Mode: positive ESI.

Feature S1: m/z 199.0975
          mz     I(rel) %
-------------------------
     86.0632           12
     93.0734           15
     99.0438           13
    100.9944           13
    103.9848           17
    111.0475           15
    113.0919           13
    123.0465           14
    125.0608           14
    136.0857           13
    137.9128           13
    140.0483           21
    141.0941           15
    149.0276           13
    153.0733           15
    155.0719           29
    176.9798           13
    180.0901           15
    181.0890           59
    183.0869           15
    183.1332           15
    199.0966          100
Ion formula probably C10H15O4+. A better scan would help confirm this. Much of the strong signal is not assigned to this ion. tR 0.8 min.

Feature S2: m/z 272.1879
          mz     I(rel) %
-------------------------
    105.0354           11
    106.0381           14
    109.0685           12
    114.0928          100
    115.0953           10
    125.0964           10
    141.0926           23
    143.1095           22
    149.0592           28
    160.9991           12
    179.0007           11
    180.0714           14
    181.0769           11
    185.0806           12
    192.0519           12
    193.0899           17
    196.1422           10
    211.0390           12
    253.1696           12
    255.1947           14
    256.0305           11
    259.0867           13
By mass alone: 125.0964 C8H13O+. tR 1.3 min.

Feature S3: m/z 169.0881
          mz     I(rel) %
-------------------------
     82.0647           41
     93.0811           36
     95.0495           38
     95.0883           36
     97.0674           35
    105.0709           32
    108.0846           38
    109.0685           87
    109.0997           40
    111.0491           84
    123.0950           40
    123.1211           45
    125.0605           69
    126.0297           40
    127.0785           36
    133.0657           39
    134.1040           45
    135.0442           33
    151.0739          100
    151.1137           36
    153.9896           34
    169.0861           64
Precursor loses 2 H2O to 133.0657, CH2O2 + H2O to 105.0709, C2H2O3 to 95.0883. By mass alone: 95.0495 C6H7O+. tR 1.0 min.

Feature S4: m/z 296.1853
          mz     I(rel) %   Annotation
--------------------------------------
     99.0797            6 C6H11O+ (loss of C10H15NO3)
    114.0929            7
    143.1077            8
    154.0240            7
    161.8147            6
    165.0884            8
    169.0215            7
    178.1611            7
    180.0900            8
    181.0875            7
    183.1010          100 C10H15O3+ (loss of C6H11NO)
    184.1049           17
    187.1361            7
    193.1000            8 C15H13+ (loss of CH13NO4)
    199.0661            7
    206.0498            6
    207.0583            8
    217.0911            6
    229.0909            8
    257.2469            8
    279.0516            7
    291.0389            6
Ion formula probably C16H26NO4+. Confidence 0.66. tR 1.1 min.

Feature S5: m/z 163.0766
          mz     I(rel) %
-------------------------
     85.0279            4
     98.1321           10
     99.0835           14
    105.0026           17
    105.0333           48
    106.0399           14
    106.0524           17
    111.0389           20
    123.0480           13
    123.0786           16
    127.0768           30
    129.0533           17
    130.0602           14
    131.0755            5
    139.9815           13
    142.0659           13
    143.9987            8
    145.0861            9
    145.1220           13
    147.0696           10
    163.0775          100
By mass alone: 85.0279 C4H5O2+. tR 0.9 min.

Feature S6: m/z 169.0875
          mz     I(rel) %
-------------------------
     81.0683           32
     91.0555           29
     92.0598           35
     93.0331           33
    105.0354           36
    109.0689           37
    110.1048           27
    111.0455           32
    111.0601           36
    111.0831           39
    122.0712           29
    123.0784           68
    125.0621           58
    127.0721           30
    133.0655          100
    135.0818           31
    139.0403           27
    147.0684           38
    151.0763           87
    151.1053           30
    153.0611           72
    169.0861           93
Precursor loses H2O to 151.0763, 2 H2O to 133.0655. tR 1.0 min.

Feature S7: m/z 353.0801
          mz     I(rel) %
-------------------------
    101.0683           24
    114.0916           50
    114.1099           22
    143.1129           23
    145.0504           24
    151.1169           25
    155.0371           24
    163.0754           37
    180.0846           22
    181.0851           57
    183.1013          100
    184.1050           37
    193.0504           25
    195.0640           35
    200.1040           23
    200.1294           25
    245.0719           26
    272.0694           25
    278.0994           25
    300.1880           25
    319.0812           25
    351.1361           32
By mass alone: 114.0916 C6H12NO+. Formula candidates: C15H17N2O6S+, score 0.37. tR 1.1 min.

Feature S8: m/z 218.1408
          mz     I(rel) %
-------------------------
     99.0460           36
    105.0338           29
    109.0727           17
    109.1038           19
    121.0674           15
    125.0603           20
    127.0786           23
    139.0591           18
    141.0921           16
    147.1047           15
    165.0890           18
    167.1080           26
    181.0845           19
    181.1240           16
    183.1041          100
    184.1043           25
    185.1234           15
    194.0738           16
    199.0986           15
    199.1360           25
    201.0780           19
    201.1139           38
Precursor loses NH3 to 201.1139. tR 1.3 min.

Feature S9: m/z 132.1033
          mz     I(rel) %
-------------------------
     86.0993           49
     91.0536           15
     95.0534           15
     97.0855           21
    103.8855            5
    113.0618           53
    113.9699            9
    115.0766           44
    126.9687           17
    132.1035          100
Precursor loses NH3 to 115.0766. tR 1.0 min.

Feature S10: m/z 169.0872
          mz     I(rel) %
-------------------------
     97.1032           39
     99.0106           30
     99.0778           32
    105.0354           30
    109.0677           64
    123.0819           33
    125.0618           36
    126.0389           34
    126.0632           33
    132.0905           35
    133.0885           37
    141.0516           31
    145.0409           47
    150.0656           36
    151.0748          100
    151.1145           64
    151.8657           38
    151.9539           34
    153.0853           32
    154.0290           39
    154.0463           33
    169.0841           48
Ion formula C9H13O3+; adduct and structure open. A better scan would help confirm this. Much of the strong signal is not assigned to this ion. tR 1.2 min.

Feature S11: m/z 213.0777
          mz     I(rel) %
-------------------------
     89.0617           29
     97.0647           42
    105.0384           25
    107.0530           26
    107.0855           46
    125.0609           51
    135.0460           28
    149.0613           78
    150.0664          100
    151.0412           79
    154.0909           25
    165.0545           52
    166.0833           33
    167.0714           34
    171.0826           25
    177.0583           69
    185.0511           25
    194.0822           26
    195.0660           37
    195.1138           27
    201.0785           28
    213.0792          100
Precursor loses H2O to 195.0660, CH2O2 to 167.0714, CH2O2 + H2O to 149.0613. By mass alone: 107.0855 C8H11+, 97.0647 C6H9O+. tR 1.1 min.

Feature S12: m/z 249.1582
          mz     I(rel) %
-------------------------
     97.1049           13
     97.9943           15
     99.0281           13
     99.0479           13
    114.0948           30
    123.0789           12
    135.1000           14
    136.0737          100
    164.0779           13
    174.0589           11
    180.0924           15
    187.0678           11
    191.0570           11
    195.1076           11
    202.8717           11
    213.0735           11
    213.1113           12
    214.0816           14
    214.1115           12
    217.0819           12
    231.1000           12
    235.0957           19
Ion formula probably C12H22N2NaO2+. This ion alone may not settle the call. Much of the strong signal is not assigned to this ion. tR 1.2 min.

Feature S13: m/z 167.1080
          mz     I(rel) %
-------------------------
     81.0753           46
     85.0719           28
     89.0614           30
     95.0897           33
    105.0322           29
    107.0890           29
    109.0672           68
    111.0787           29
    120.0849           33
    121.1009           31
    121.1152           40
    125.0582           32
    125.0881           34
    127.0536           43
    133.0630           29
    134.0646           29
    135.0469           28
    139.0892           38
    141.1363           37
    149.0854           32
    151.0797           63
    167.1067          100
Ion formula C10H15O2+; adduct and structure open. A better scan would help confirm this. Much of the strong signal is not assigned to this ion. tR 1.2 min.

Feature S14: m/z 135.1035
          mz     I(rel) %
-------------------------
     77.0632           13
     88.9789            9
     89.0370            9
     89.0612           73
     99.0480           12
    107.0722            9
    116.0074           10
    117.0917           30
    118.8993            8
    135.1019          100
Precursor loses H2O to 117.0917, C2H4 to 107.0722, C2H6O to 89.0612. tR 0.9 min.

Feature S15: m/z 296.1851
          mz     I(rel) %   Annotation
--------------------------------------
     81.0702            6      C6H9+
    114.0934            7
    123.0462            6
    128.0171            5
    136.0740           11
    147.0958            6
    161.1380            7
    162.0503            5
    180.0103            5
    181.0851           12 C10H13O3+ (loss of C6H13NO)
    182.0927            5
    183.0693            6
    183.1011          100 C10H15O3+ (loss of C6H11NO)
    195.0971            5
    209.0945            7
    210.0557            5
    216.0997            6 C13H14NO2+ (loss of C3H12O2)
    225.1489            5 C13H21O3+ (loss of C3H5NO)
    226.0626            5
    242.1929            5
    280.1689            5
    293.9563            6
Ion formula probably C16H26NO4+. Confidence 0.66. tR 1.1 min.

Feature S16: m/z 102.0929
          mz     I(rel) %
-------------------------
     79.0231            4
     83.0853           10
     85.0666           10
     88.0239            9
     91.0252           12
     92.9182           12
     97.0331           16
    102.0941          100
Precursor loses NH3 to 85.0666. tR 1.0 min.

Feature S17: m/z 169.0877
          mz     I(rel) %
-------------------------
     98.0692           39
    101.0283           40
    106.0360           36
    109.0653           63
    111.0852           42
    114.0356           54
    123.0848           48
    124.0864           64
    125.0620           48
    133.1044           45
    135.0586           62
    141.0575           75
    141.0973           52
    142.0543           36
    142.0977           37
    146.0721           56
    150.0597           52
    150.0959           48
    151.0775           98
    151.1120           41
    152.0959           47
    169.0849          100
Precursor loses H2O to 151.0775, C2H4O2 to 109.0653. By mass alone: 109.0653 C7H9O+. tR 1.0 min.

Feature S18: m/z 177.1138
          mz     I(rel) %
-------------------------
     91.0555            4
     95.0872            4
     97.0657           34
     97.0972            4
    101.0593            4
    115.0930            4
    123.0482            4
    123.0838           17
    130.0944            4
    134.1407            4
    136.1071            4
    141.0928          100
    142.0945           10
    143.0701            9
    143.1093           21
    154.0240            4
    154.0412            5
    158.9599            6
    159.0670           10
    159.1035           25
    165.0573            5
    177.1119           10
Precursor loses H2O to 159.1035, 2 H2O to 141.0928. tR 0.8 min.

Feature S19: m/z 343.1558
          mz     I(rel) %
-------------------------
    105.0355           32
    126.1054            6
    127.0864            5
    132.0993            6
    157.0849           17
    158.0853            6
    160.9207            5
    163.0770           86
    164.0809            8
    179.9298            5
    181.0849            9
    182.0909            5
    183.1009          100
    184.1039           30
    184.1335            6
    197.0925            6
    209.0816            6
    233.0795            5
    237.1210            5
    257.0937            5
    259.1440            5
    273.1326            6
Tentatively Di(propylene glycol) dibenzoate, CC(COCC(C)OC(=O)c1ccccc1)OC(=O)c1ccccc1 or a related isomer (C20H22O5, [M+H]+). tR 1.0 min.

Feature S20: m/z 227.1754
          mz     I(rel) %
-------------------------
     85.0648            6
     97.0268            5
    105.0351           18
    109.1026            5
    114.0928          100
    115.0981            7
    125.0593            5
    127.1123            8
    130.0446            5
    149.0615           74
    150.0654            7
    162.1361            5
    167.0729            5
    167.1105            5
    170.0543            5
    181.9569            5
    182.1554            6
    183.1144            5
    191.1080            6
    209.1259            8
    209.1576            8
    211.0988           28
Ion formula probably C12H23N2O2+. Much of the strong signal is not assigned to this ion. tR 1.0 min.

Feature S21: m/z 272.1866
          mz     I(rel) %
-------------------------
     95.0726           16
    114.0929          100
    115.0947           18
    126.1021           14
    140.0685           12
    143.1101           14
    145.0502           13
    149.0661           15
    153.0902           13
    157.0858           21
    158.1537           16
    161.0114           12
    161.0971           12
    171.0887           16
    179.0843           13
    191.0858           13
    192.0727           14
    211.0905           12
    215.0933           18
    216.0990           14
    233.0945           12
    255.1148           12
By mass alone: 158.1537 C9H20NO+, 157.0858 C8H13O3+. tR 1.1 min.

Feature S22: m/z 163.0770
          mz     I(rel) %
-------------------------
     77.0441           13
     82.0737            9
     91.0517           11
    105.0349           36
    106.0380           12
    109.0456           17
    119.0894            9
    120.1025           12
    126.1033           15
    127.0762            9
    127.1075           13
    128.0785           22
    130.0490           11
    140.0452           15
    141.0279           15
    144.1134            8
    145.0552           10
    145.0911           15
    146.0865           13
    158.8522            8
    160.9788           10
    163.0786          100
Precursor loses 3 H2O to 109.0456. tR 0.9 min.

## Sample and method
Organism: Homo sapiens
MS platform: maXis
Preparation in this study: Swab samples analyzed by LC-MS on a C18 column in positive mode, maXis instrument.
Method: C18 column, positive mode, maXis
Material: skin swab, chest
Study: Surferbiome London
